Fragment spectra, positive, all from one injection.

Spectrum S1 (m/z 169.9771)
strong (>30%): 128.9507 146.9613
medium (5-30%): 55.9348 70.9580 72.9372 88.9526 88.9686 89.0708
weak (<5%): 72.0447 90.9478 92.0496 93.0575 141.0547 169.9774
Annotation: Likely inorganic or metal-containing ion. Retention time: 5.9 min.

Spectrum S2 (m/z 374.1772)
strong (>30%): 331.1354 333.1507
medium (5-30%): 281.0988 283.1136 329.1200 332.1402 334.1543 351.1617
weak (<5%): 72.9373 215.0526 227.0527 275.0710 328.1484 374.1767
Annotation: Likely iron adduct ion: FeC17H35N2OCl+. Retention time: 6.3 min.

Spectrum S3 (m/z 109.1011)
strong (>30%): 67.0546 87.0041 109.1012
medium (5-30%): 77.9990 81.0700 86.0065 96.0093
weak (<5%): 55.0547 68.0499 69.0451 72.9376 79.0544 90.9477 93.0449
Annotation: The ion is C8H13+. Retention time: 6.4 min.

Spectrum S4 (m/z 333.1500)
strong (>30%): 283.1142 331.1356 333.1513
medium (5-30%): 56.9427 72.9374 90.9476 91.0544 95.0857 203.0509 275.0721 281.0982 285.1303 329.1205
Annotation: Low-mass fragments fit 95.0857 C7H11+, 91.0544 C7H7+. No confident formula. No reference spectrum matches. Retention time: 6.3 min.

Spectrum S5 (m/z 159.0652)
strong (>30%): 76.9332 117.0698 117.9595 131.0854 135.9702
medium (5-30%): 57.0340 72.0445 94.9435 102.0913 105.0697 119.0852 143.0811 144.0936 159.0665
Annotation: Likely inorganic or metal-containing ion. A better scan would help confirm this. Retention time: 6.0 min.

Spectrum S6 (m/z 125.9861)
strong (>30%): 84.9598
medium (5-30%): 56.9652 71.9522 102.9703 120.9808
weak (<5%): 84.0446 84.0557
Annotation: Likely calcium adduct ion: CaC3H4NO2+. Retention time: 5.9 min.

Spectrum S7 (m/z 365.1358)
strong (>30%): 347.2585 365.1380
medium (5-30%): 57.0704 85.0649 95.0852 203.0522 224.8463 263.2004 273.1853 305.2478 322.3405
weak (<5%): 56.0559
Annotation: Ion formula probably C20H22NaO5+. A better scan would help confirm this. Retention time: 6.6 min.

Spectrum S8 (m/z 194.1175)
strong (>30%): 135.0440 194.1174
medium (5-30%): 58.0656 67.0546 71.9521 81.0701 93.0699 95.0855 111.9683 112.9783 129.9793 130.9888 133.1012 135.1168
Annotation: Ion C11H16NO2+, likely [M]+ of C11H16NO2; structure open. Retention time: 6.5 min.
Peaks:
58.0656 = C3H8N+ (C8H8O2 lost)
67.0546 = C5H7+ (C6H9NO2 lost)
81.0701 = C6H9+ (C5H7NO2 lost)
93.0699 = C7H9+ (C4H7NO2 lost)
95.0855 = C7H11+ (C4H5NO2 lost)
133.1012 = C10H13+ (CH3NO2 lost)
135.0440 = C8H7O2+ (C3H9N lost)
135.1168 = C10H15+ (CHNO2 lost)
194.1174 = precursor
Candidates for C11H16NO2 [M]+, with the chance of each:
(4-carboxyphenyl)methyl-trimethylazanium, C[N+](C)(C)Cc1ccc(C(=O)O)cc1: 48%
(3-carboxyphenyl)methyl-trimethylazanium, C[N+](C)(C)Cc1cccc(C(=O)O)c1: 3%
none of these: 49%

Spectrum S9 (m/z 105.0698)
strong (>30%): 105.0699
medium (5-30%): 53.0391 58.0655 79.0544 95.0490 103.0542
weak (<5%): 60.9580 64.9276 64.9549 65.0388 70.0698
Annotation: The ion is C8H9+. Retention time: 6.6 min.

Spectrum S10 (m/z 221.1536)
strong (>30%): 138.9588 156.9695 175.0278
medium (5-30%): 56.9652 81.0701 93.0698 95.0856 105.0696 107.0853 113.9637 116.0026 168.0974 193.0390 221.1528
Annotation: Ion formula probably C14H21O2+. Some main peaks are unassigned, so the spectrum may be mixed. Retention time: 6.7 min.

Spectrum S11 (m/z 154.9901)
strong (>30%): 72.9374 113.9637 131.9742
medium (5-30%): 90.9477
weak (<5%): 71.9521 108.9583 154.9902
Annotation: Likely inorganic or metal-containing ion. Retention time: 6.1 min.

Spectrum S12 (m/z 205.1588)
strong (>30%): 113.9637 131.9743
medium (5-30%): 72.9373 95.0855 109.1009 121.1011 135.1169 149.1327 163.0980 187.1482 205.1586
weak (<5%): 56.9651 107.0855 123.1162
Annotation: The ion is C14H21O+. Some main peaks are unassigned, so the spectrum may be mixed. Retention time: 6.4 min.

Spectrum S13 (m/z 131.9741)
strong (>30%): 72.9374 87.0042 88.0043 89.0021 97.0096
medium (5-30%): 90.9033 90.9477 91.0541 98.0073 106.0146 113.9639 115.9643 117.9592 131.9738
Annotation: Likely iron adduct ion: FeC2H6NO2+. A better scan would help confirm this. Retention time: 6.8 min.

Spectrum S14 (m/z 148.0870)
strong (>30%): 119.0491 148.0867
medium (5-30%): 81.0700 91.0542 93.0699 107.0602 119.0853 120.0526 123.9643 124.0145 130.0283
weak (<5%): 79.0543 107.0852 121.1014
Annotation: Ion C8H10N3+, likely [M+H]+ of C8H9N3; structure open. Retention time: 6.2 min.

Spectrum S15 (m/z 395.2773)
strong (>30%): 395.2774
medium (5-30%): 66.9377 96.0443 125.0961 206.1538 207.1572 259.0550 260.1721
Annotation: Low-mass fragments fit 125.0961 C8H13O+, 96.0443 C5H6NO+. No confident formula. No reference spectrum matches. Retention time: 6.0 min.

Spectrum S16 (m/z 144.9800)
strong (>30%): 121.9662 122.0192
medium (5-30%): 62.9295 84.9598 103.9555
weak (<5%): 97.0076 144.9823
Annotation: Likely inorganic or metal-containing ion. Retention time: 6.8 min.

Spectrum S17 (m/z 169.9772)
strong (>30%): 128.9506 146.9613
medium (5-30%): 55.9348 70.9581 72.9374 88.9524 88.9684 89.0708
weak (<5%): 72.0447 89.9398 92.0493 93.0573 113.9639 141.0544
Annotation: Likely inorganic or metal-containing ion. Retention time: 6.5 min.

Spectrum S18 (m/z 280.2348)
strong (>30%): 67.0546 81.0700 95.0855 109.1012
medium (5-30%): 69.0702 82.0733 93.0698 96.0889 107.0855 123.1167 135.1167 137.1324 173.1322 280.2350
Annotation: The ion is C18H31O2+. Class: Fatty Acyls. What was isolated is the M+1 isotope of that ion. Retention time: 6.1 min.

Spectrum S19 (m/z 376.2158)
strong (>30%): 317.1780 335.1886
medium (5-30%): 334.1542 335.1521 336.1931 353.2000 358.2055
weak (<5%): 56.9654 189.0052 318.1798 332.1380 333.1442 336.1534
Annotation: Tentative formulas, best first: C18H34NO5S+, score 0.16. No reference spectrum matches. Retention time: 6.3 min.

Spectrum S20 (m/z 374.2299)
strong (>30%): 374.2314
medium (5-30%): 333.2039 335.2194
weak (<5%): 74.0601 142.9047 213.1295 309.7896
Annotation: Ion formula probably C20H33NNaO4+. Retention time: 5.9 min.
Peaks:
74.0601 = C3H8NO+
333.2039 = C18H30NaO4+ (C2H3N lost)
335.2194 = C18H32NaO4+ (C2HN lost)
374.2314 = precursor

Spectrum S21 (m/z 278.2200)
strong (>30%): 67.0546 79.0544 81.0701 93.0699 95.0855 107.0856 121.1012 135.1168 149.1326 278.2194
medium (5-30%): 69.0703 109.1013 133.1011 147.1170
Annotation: Tentatively the lipid FA 18:3;O (C18H30O3, [M+H-H2O]+). What was isolated is the M+1 isotope of that ion. Retention time: 5.9 min.

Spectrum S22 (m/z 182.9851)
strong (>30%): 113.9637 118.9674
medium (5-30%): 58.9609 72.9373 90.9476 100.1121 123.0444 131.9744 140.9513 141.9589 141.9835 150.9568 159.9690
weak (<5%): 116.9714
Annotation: Likely inorganic or metal-containing ion. Retention time: 6.4 min.

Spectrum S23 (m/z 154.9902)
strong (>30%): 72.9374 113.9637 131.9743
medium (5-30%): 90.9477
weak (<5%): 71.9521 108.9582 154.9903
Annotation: Likely inorganic or metal-containing ion. Retention time: 6.7 min.

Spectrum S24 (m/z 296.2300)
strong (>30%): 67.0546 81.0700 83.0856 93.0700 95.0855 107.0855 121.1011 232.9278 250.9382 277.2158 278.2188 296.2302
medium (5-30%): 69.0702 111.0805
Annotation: Tentatively the lipid FA 18:3;O (C18H30O3, [M+H]+). What was isolated is the M+1 isotope of that ion. Retention time: 5.9 min.

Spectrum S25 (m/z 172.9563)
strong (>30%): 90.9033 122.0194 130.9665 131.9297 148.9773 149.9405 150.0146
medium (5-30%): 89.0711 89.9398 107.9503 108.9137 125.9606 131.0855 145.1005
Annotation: Likely inorganic or metal-containing ion. Retention time: 6.2 min.

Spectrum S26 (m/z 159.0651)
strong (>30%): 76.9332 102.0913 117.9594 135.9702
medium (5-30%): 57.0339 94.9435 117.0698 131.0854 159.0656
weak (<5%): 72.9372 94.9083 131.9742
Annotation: Likely inorganic or metal-containing ion. A better scan would help confirm this. Retention time: 6.6 min.

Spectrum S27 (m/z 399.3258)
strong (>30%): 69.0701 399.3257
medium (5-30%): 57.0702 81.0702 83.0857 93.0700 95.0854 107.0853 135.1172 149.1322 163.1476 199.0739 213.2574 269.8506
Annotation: Ion formula probably C27H43O2+. Retention time: 6.8 min.
Peaks:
57.0702 = C4H9+
69.0701 = C5H9+
81.0702 = C6H9+
83.0857 = C6H11+
93.0700 = C7H9+
95.0854 = C7H11+
107.0853 = C8H11+
135.1172 = C10H15+
149.1322 = C11H17+
163.1476 = C12H19+
213.2574 = C15H33+ (C12H10O2 lost)
399.3257 = precursor
Candidates, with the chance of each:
CC(C)CCCC(C)C1CCC2C3CC(=O)C4CC(=O)C=CC4(C)C3CCC12C as [M+H]+: 12%
Calcitriol, C=C1C(=CC=C2CCCC3(C)C2CCC3C(C)CCCC(C)(C)O)CC(O)CC1O as [M+H-H2O]+: 9%
C=C1CCC(O)C(O)C1=CC=C1CCCC2(C)C1CCC2C(C)CCCC(C)(C)O as [M+H-H2O]+: 4%
CC(C)C(C)C=CC(C)C1CCC2C3CCC4=C(O)C(=O)CC4(C)C3CCC12C as [M+H]+: 4%
CC(C)C(C)C=CC(C)C1CCC2C(=CC=C3CC(O)CCC3=O)CCCC21C as [M+H]+: 4%
none of these: 67%

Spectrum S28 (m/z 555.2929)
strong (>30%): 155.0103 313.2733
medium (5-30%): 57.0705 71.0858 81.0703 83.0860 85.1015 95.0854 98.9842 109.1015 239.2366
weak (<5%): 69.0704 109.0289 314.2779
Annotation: Likely the lipid LPI 16:0 (C25H49O12P, [M+H-H2O]+). Retention time: 6.0 min.
Peaks:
57.0705 = C4H9+
71.0858 = C5H11+
81.0703 = C6H9+
83.0860 = C6H11+
85.1015 = C6H13+
95.0854 = C7H11+
98.9842 = H4O4P+
109.1015 = C8H13+
155.0103 = C3H8O5P+
239.2366 = C16H31O+
313.2733 = C19H37O3+

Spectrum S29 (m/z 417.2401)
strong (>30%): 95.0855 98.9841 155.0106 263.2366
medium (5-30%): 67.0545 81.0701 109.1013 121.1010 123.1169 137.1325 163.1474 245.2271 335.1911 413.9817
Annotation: Ion formula probably C21H38O6P+. Retention time: 6.4 min.
Peaks:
67.0545 = C5H7+
81.0701 = C6H9+
95.0855 = C7H11+
98.9841 = H4O4P+
109.1013 = C8H13+
121.1010 = C9H13+
123.1169 = C9H15+
137.1325 = C10H17+
155.0106 = C3H8O5P+
163.1474 = C12H19+
245.2271 = C18H29+ (C3H9O6P lost)
263.2366 = C18H31O+ (C3H7O5P lost)
Candidates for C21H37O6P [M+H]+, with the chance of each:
CPA(18:2(9Z,12Z)/0:0), CCCCCC=CCC=CCCCCCCCC(=O)OCC1COP(=O)(O)O1: 43%
none of these: 57%

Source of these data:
Source given for the study: C57BL/6N
MS platform: Q Exactive
Sample metadata: extract: methanol-water (1:1); material: rodent bedding; latitude and longitude as deposited: 42.06 N, 87.67 W; time: pre sleep deprivation; method: C18 reverse phase, positive mode, Q Exactive
Dataset: ONR Primary - Stool
Accession: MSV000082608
